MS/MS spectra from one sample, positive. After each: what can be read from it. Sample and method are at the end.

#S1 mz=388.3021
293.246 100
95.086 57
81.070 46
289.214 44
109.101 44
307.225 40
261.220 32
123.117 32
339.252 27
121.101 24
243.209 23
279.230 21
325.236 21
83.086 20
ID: Fragments with one fitting formula: 109.101 C8H13+, 95.086 C7H11+, 83.086 C6H11+, 81.070 C6H9+. No confident formula. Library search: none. Retention time: 12.2 min.

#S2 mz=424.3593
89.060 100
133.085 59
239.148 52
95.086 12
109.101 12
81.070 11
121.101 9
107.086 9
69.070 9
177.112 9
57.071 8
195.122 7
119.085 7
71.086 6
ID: Fragments with one fitting formula: 109.101 C8H13+, 107.086 C8H11+, 95.086 C7H11+, 89.060 C4H9O2+, 81.070 C6H9+, 71.086 C5H11+, 69.070 C5H9+, 57.071 C4H9+. No confident formula. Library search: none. Retention time: 12.2 min.

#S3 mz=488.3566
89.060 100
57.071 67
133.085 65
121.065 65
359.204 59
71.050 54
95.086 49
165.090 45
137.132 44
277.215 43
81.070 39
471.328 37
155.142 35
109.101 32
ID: [M+NH4]+ of C26H46O7, probably CC(C)(C)CC(C)(C)c1ccc(OCCOCCOCCOCCOCCOCCO)cc1. Class: Benzene and substituted derivatives. A better scan would help confirm this. Estimated probability 0.73. Retention time: 12.2 min.
Peaks:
  57.071 C4H9+ from *C(C)(C)C
  71.050 C4H7O+
  81.070 C6H9+
  95.086 C7H11+
  109.101 C8H13+
  121.065 C8H9O+
Possible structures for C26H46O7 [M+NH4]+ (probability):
  CC(C)(C)CC(C)(C)c1ccc(OCCOCCOCCOCCOCCOCCO)cc1, p=73%
  none of these, p=27%

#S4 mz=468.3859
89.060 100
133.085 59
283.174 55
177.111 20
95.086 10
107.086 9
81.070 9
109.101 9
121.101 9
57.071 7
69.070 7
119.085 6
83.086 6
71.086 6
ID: Fragments with one fitting formula: 109.101 C8H13+, 107.086 C8H11+, 95.086 C7H11+, 89.060 C4H9O2+, 83.086 C6H11+, 81.070 C6H9+, 71.086 C5H11+, 69.070 C5H9+, 57.071 C4H9+. No confident formula. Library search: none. Retention time: 12.2 min.

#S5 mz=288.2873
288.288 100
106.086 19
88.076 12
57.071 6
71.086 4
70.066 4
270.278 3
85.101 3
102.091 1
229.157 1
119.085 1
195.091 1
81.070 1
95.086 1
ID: Mass differences fit H2O to 270.278. Fragments with one fitting formula: 88.076 C4H10NO+, 85.101 C6H13+, 71.086 C5H11+, 70.066 C4H8N+, 57.071 C4H9+. No confident formula. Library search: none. Retention time: 12.2 min.

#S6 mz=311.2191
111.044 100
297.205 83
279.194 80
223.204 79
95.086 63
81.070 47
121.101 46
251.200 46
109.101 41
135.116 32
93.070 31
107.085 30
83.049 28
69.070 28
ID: Mass differences fit CH4O to 279.194, C2H4O2 to 251.200. Fragments with one fitting formula: 109.101 C8H13+, 107.085 C8H11+, 95.086 C7H11+, 93.070 C7H9+, 83.049 C5H7O+, 81.070 C6H9+, 69.070 C5H9+. No confident formula. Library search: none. Retention time: 12.3 min.

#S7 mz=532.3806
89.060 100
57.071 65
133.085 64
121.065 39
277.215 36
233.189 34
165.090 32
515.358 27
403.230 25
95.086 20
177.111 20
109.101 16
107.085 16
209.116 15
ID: Mass differences fit NH3 to 515.358. Fragments with one fitting formula: 109.101 C8H13+, 107.085 C8H11+, 95.086 C7H11+, 89.060 C4H9O2+, 57.071 C4H9+. No confident formula. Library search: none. Retention time: 12.3 min.

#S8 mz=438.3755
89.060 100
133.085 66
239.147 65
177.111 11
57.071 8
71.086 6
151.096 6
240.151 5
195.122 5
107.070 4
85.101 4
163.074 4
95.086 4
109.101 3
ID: Fragments with one fitting formula: 89.060 C4H9O2+, 71.086 C5H11+, 57.071 C4H9+. No confident formula. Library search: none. Retention time: 12.3 min.

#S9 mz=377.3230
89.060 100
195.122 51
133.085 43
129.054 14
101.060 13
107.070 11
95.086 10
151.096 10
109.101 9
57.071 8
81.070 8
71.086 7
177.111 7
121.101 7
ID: Fragments with one fitting formula: 107.070 C4H11O3+, 95.086 C7H11+, 89.060 C4H9O2+, 81.070 C6H9+, 71.086 C5H11+, 57.071 C4H9+. No confident formula. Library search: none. Retention time: 12.3 min.

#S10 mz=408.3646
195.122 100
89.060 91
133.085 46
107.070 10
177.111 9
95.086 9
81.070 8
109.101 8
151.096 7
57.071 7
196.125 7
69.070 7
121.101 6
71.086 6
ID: Fragments with one fitting formula: 109.101 C8H13+, 107.070 C4H11O3+, 95.086 C7H11+, 89.060 C4H9O2+, 81.070 C6H9+, 71.086 C5H11+, 69.070 C5H9+, 57.071 C4H9+. No confident formula. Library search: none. Retention time: 12.3 min.

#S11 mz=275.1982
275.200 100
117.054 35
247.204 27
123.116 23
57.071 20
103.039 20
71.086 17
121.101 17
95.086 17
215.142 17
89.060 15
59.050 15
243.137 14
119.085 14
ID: Likely formula C16H28O2 ([M+Na]+, ion C16H28NaO2+). A better scan would help confirm this. Estimated probability 0.76. Retention time: 12.3 min.
Peaks:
  57.071 C4H9+
  59.050 C3H7O+
  71.086 C5H11+
  95.086 C7H11+ loss of C9H17NaO2
  119.085 C9H11+ loss of C7H17NaO2
  215.142 C13H20NaO+ loss of C3H8O
  247.204 C15H28NaO+ loss of CO
  275.200 C16H28NaO2+ (precursor)

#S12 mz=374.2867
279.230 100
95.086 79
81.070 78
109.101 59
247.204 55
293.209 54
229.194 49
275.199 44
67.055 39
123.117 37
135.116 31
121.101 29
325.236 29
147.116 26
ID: Fragments with one fitting formula: 109.101 C8H13+, 95.086 C7H11+, 81.070 C6H9+, 67.055 C5H7+. No confident formula. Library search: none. Retention time: 12.3 min.

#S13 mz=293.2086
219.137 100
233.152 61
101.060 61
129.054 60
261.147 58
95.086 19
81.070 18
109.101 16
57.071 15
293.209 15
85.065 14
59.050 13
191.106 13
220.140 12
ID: Tentative composition C16H30NaO3+. Another ion of the same compound would help confirm this. Estimated probability 0.71. Retention time: 12.3 min.
Peaks:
  57.071 C4H9+
  59.050 C3H7O+
  81.070 C6H9+
  85.065 C5H9O+
  95.086 C7H11+ loss of C9H19NaO3
  101.060 C5H9O2+ loss of C11H21NaO
  109.101 C8H13+ loss of C8H17NaO3
  191.106 C10H16NaO2+ loss of C6H14O
  219.137 C12H20NaO2+ loss of C4H10O
  233.152 C13H22NaO2+ loss of C3H8O
  293.209 C16H30NaO3+ (precursor)

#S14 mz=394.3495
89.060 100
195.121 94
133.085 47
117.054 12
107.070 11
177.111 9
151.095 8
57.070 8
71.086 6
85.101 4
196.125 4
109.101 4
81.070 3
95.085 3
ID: Fragments with one fitting formula: 89.060 C4H9O2+, 71.086 C5H11+, 57.070 C4H9+. No confident formula. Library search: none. Retention time: 12.3 min.

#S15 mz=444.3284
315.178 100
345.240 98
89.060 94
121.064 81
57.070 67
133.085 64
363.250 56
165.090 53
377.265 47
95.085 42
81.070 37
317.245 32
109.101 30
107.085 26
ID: Fragments with one fitting formula: 95.085 C7H11+, 89.060 C4H9O2+, 81.070 C6H9+, 57.070 C4H9+. No confident formula. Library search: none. Retention time: 12.3 min.

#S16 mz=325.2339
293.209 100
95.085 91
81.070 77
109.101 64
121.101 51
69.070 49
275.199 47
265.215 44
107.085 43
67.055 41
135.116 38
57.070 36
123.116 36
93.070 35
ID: Mass differences fit CH4O to 293.209, C2H4O2 to 265.215. Fragments with one fitting formula: 95.085 C7H11+, 93.070 C7H9+, 81.070 C6H9+, 69.070 C5H9+, 67.055 C5H7+, 57.070 C4H9+. No confident formula. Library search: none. Retention time: 12.3 min.

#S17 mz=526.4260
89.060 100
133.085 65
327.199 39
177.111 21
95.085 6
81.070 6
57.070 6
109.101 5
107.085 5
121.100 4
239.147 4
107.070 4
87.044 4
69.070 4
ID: Fragments with one fitting formula: 95.085 C7H11+, 89.060 C4H9O2+, 81.070 C6H9+, 57.070 C4H9+. No confident formula. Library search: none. Retention time: 12.4 min.

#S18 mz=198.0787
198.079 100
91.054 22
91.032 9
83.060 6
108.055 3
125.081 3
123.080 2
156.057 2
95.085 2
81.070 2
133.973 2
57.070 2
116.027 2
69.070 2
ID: Fragments with one fitting formula: 91.054 C7H7+, 83.060 C4H7N2+, 81.070 C6H9+, 69.070 C5H9+, 57.070 C4H9+. No confident formula. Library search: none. Retention time: 12.4 min.

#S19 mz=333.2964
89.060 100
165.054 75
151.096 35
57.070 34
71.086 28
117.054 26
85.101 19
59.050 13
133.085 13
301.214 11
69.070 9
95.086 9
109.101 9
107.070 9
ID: Fragments with one fitting formula: 95.086 C7H11+, 89.060 C4H9O2+, 85.101 C6H13+, 71.086 C5H11+, 69.070 C5H9+, 59.050 C3H7O+, 57.070 C4H9+. No confident formula. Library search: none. Retention time: 12.5 min.

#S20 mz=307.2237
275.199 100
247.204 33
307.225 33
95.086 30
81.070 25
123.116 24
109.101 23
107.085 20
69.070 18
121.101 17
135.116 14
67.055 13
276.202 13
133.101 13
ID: Mass differences fit CH4O to 275.199, C2H4O2 to 247.204. Fragments with one fitting formula: 109.101 C8H13+, 107.085 C8H11+, 95.086 C7H11+, 81.070 C6H9+, 69.070 C5H9+, 67.055 C5H7+. No confident formula. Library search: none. Retention time: 12.6 min.

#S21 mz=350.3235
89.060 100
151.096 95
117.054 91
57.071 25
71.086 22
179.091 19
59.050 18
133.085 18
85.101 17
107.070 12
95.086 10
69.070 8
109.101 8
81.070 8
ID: Fragments with one fitting formula: 109.101 C8H13+, 107.070 C4H11O3+, 95.086 C7H11+, 89.060 C4H9O2+, 85.101 C6H13+, 81.070 C6H9+, 71.086 C5H11+, 69.070 C5H9+, 59.050 C3H7O+, 57.071 C4H9+. No confident formula. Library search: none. Retention time: 12.6 min.

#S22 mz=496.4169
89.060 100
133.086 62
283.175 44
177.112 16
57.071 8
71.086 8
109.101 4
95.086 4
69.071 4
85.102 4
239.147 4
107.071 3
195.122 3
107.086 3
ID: Fragments with one fitting formula: 89.060 C4H9O2+, 71.086 C5H11+, 57.071 C4H9+. No confident formula. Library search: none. Retention time: 12.6 min.

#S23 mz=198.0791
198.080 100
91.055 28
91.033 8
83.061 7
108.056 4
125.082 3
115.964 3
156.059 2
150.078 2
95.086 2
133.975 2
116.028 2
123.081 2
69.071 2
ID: Fragments with one fitting formula: 125.082 C5H9N4+, 108.056 C5H6N3+, 95.086 C7H11+, 91.055 C7H7+, 83.061 C4H7N2+, 69.071 C5H9+. Candidate ion formulas, none certain: C9H13ClN3+, score 0.34. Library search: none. Retention time: 12.6 min.

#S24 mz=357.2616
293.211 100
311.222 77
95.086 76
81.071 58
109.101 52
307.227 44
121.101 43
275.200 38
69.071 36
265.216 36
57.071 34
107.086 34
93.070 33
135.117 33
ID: Mass differences fit C2H6O to 311.222. Fragments with one fitting formula: 109.101 C8H13+, 107.086 C8H11+, 95.086 C7H11+, 93.070 C7H9+, 81.071 C6H9+, 69.071 C5H9+, 57.071 C4H9+. No confident formula. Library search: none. Retention time: 12.6 min.

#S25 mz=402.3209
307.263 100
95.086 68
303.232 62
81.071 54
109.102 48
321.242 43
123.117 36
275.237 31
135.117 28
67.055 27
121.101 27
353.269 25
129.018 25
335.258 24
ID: Likely formula C22H40O5 ([M+NH4]+, ion C22H44NO5+). Estimated probability 0.95. Retention time: 12.6 min.
Peaks:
  67.055 C5H7+
  81.071 C6H9+
  95.086 C7H11+
  109.102 C8H13+
  123.117 C9H15+
  129.018 C5H5O4+
  135.117 C10H15+
  353.269 C21H37O4+ loss of CH7NO

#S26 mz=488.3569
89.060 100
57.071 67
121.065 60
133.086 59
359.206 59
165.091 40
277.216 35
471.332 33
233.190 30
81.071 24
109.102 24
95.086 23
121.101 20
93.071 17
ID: [M+NH4]+ of C26H46O7, probably CC(C)(C)CC(C)(C)c1ccc(OCCOCCOCCOCCOCCOCCO)cc1. Class: Benzene and substituted derivatives. Estimated probability 0.74. Retention time: 12.6 min.
Peaks:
  57.071 C4H9+ from *C(C)(C)C
  81.071 C6H9+
  93.071 C7H9+
  95.086 C7H11+
  109.102 C8H13+
  121.065 C8H9O+
  165.091 C10H13O2+
Possible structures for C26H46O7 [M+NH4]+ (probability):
  CC(C)(C)CC(C)(C)c1ccc(OCCOCCOCCOCCOCCOCCO)cc1, p=74%
  none of these, p=26%

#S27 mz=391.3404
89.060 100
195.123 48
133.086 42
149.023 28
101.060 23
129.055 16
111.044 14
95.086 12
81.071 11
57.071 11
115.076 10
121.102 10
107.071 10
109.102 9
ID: Likely formula C22H46O5 ([M+H]+, ion C22H47O5+). Estimated probability 0.79. Retention time: 12.6 min.
Peaks:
  57.071 C4H9+
  81.071 C6H9+
  95.086 C7H11+
  101.060 C5H9O2+
  107.071 C4H11O3+
  109.102 C8H13+
  111.044 C6H7O2+
  115.076 C6H11O2+
  129.055 C6H9O3+
  195.123 C8H19O5+ loss of C14H28
Possible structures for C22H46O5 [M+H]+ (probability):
  2-[2-[2-(2-tetradecoxyethoxy)ethoxy]ethoxy]ethanol, CCCCCCCCCCCCCCOCCOCCOCCOCCO, p=49%
  none of these, p=51%

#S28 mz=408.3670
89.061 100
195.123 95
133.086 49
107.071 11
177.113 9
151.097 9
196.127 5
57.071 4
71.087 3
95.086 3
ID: Tentatively 2-[2-[2-(2-tetradecoxyethoxy)ethoxy]ethoxy]ethanol, CCCCCCCCCCCCCCOCCOCCOCCOCCO or a related isomer (C22H46O5, [M+NH4]+). Class: Organooxygen compounds. Estimated probability 0.63. Retention time: 12.6 min.
Peaks:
  57.071 C4H9+
  107.071 C4H11O3+
  151.097 C6H15O4+
  195.123 C8H19O5+
Possible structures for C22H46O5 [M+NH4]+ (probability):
  2-[2-[2-(2-tetradecoxyethoxy)ethoxy]ethoxy]ethanol, CCCCCCCCCCCCCCOCCOCCOCCOCCO, p=63%
  none of these, p=37%

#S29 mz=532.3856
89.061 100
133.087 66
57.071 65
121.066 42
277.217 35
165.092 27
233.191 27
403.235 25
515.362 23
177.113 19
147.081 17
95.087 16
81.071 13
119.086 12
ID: Tentatively CC(C)(C)CC(C)(C)c1ccc(OCCOCCOCCOCCOCCOCCOCCO)cc1 or a related isomer (C28H50O8, [M+NH4]+). Class: Benzene and substituted derivatives. Estimated probability 0.52. Retention time: 12.7 min.
Peaks:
  57.071 C4H9+
  81.071 C6H9+
  95.087 C7H11+
  119.086 C9H11+
  121.066 C8H9O+
  147.081 C10H11O+
  165.092 C10H13O2+
  233.191 C16H25O+
  277.217 C18H29O2+
  403.235 C20H35O8+ loss of C8H19N
  515.362 C28H51O8+ loss of NH3
Possible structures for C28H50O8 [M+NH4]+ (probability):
  CC(C)(C)CC(C)(C)c1ccc(OCCOCCOCCOCCOCCOCCOCCO)cc1, p=43%
  none of these, p=57%

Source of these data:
Listed for the study as a whole: Synechococcus, environmental samples
Acquired on: Q Exactive
Material: marine DOM
Method: Pos mode, MS2
Dataset: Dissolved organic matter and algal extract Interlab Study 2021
